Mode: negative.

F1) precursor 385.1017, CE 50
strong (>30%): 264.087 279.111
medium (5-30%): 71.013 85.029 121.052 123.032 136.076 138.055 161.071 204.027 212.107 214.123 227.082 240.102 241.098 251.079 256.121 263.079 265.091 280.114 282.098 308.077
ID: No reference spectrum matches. Candidate ion formulas, none certain: C12H22N2O10P-, score 0.11. Low-mass fragments fit 71.013 C3H3O2-.

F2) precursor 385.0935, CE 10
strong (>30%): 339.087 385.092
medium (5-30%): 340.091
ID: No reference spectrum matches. Candidate ion formulas, none certain: C17H17F3N2O3P-, score 0.23; C13H22O11P-, score 0.09. Neutral losses: CH2O2 to 339.087.

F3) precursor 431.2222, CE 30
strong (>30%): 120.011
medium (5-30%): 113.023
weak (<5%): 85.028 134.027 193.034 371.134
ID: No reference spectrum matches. Candidate ion formulas, none certain: C20H35N2O6S-, score 0.26.

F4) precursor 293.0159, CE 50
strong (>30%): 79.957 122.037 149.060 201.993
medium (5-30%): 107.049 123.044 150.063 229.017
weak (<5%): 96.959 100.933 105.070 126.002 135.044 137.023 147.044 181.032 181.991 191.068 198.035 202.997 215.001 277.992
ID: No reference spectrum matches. Candidate ion formulas, none certain: C10H13O6S2-, score 0.34.

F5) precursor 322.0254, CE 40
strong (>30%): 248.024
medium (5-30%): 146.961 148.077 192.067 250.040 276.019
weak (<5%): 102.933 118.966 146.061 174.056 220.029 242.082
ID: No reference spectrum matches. Candidate ion formulas, none certain: C11H14ClNO6P-, score 0.17. Neutral losses: CH2O2 to 276.019, C2H2O3 to 248.024.

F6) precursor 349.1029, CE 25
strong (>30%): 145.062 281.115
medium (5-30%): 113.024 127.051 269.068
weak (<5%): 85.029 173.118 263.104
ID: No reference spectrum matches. Candidate ion formulas, none certain: C16H17N2O7-, score 0.17. Low-mass fragments fit 113.024 C5H5O3-.

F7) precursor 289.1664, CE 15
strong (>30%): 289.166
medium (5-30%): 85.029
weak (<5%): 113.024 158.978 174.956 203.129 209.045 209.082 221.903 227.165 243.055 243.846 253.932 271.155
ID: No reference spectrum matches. No confident formula. Neutral losses: H2O to 271.155. Low-mass fragments fit 113.024 C5H5O3-, 85.029 C4H5O2-.

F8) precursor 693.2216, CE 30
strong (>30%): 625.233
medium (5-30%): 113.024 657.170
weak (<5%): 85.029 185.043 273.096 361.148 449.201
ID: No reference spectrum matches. Candidate ion formulas, none certain: C28H41N2O16S-, score 0.13. Low-mass fragments fit 113.024 C5H5O3-.

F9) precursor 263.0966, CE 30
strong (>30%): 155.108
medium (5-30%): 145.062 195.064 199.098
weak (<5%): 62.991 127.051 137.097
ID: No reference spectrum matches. Candidate ion formulas, none certain: C11H19O5S-, score 0.21.

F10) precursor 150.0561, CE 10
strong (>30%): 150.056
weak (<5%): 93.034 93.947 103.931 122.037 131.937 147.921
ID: Likely formula C8H9NO2 ([M-H]-, ion C8H8NO2-).

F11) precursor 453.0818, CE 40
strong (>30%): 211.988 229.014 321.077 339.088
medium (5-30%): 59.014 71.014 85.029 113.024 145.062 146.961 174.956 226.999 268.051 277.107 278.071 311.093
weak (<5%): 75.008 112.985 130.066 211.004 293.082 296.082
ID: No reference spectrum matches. No confident formula. Low-mass fragments fit 113.024 C5H5O3-, 85.029 C4H5O2-, 71.014 C3H3O2-, 59.014 C2H3O2-.

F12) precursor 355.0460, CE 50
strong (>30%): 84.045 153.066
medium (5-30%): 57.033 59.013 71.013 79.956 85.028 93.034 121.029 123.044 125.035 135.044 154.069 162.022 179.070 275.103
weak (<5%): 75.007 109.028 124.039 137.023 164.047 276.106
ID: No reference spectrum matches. Candidate ion formulas, none certain: C10H15N2O10S-, score 0.08. Low-mass fragments fit 71.013 C3H3O2-, 59.013 C2H3O2-.

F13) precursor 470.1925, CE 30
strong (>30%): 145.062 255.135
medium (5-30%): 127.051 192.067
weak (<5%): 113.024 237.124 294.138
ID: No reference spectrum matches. Candidate ion formulas, none certain: C24H28N3O7-, score 0.09.

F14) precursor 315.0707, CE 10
strong (>30%): 157.051 [C7H9O4-] 247.083 [C10H15O7- (loss of CHNaO2)] 315.070 [C11H16NaO9- precursor]
medium (5-30%): 129.056 [C6H9O3-] 255.135
weak (<5%): 87.045 159.030 173.046 225.038 227.018
ID: Likely formula C10H16O7 ([M-H+HCOONa]-, ion C11H16NaO9-). Likely class: Carboxylic acids and derivatives. This ion alone may not settle the call. Confidence 0.87.

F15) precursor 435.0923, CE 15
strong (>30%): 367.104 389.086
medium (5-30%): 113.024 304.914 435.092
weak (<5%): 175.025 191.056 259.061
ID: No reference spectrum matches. Candidate ion formulas, none certain: C20H19O11-, score 0.55. If C20H19O11-: peaks explained: 389.086 C19H17O9-, 113.024 C5H5O3-. Neutral losses: CH2O2 to 389.086.

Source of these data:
Source given for the study: Homo sapiens
Study: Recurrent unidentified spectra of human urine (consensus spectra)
